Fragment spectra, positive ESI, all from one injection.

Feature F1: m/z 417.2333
(86.097 : 100) "C5H12N+"; (173.092 : 30) "C7H13N2O3+"; (120.081 : 19) "C8H10N+"; (116.071 : 18) "C5H10NO2+"; (270.145 : 16) "C12H20N3O4+"; (217.134 : 16) "C13H17N2O+"; (159.077 : 16) "C6H11N2O3+"; (159.113 : 16) "C7H15N2O2+"; (159.092 : 14) "C10H11N2+"; (231.171 : 14) "C11H23N2O3+"; (155.082 : 11) "C7H11N2O2+"; (187.108 : 10) "C8H15N2O3+"; (131.082 : 10) "C5H11N2O2+"; (245.129 : 10)
Assignment: C18H33N4O7+; most likely C18H32N4O7 as [M+H]+. No structure assigned. This scan alone may not settle the call. Retention time: 2.1 min.

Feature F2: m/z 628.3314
(415.219 : 100) "C18H31N4O7+"; (284.125 : 44); (155.082 : 38) "C7H11N2O2+"; (243.134 : 18) "C11H19N2O4+"; (186.124 : 16) "C8H16N3O2+"; (127.087 : 11) "C6H11N2O+"; (187.072 : 10) "C7H11N2O4+"; (197.129 : 9) "C10H17N2O2+"; (86.097 : 8) "C5H12N+"; (256.130 : 7); (302.135 : 6); (397.210 : 6) "C18H29N4O6+"; (132.102 : 5) "C6H14NO2+"
Assignment: C27H46N7O10+; most likely C27H45N7O10 as [M+H]+. No structure assigned. Retention time: 2.1 min.

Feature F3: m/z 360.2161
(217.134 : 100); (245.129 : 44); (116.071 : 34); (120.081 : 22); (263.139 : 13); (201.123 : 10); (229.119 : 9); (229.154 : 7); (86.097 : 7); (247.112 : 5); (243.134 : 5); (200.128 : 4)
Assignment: By mass alone: 120.081 C8H10N+, 116.071 C5H10NO2+, 86.097 C5H12N+. Retention time: 2.1 min.

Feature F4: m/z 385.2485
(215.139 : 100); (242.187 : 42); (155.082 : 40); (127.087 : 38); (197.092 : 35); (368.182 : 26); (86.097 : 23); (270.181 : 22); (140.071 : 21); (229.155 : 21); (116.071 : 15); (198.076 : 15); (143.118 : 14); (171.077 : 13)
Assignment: By mass alone: 171.077 C7H11N2O3+, 155.082 C7H11N2O2+, 143.118 C7H15N2O+, 140.071 C7H10NO2+, 127.087 C6H11N2O+, 116.071 C5H10NO2+, 86.097 C5H12N+. Retention time: 2.1 min.

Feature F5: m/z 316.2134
(86.097 : 100) "C5H12N+"; (102.092 : 74) "C5H12NO+"; (316.212 : 43) "precursor"; (116.071 : 24) "C5H10NO2+"; (185.165 : 23); (199.181 : 22); (123.117 : 15) "C9H15+"; (133.133 : 15); (116.107 : 11) "C6H14NO+"; (203.139 : 11); (258.170 : 10) "C13H24NO4+"; (173.129 : 9); (102.055 : 8) "C4H8NO2+"; (199.109 : 7)
Assignment: C16H30NO5+; most likely C16H29NO5 as [M+H]+. No structure assigned. This scan alone may not settle the call. Retention time: 2.1 min.
Structure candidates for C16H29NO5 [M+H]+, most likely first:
COC(=O)CCC(=O)OCCN1C(C)(C)CC(O)CC1(C)C: 0.09
CC1(C)CC(OC(=O)CCCC(=O)O)CC(C)(C)N1CCO (in silico): 0.03
other: 0.88

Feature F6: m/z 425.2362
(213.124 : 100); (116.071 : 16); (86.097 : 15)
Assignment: The ion at 213.124 would be the monomer if this is a proton-bound dimer. By mass alone: 116.071 C5H10NO2+, 86.097 C5H12N+. Retention time: 2.1 min.

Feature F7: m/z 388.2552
(116.071 : 100); (86.097 : 49); (89.060 : 40) "C4H9O2+"; (133.086 : 31) "C6H13O3+"; (371.228 : 11) "C16H35O9+"; (159.040 : 9); (177.112 : 8) "C8H17O4+"; (181.098 : 6); (84.081 : 5); (87.100 : 5); (120.081 : 5); (130.050 : 4); (133.032 : 4)
Assignment: Composition C16H38NO9+; not identified further. Class: Organooxygen compounds. This scan alone may not settle the call. Retention time: 2.1 min.

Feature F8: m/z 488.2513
(86.097 : 100) "C5H12N+"; (116.071 : 38) "C5H10NO2+"; (217.134 : 35) "C13H17N2O+"; (120.081 : 35) "C8H10N+"; (244.129 : 34) "C10H18N3O4+"; (341.183 : 24) "C15H25N4O5+"; (84.045 : 20) "C4H6NO+"; (244.094 : 20) "C9H14N3O5+"; (226.082 : 17) "C9H12N3O4+"; (245.130 : 15); (147.077 : 13) "C5H11N2O3+"; (311.172 : 12) "C14H23N4O4+"; (183.113 : 10) "C9H15N2O2+"; (294.144 : 9) "C14H20N3O4+"
Assignment: Best ion formula, uncertain: C24H34N5O6+. Retention time: 2.1 min.

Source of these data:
Source: Mus musculus
Mass spectrometer: Q Exactive
Material: feces
Dataset: IHCair BSH mouse fecal QE
Keywords: mouse, fecal, hypoxia, bile salt hydrolase, bile
Accession: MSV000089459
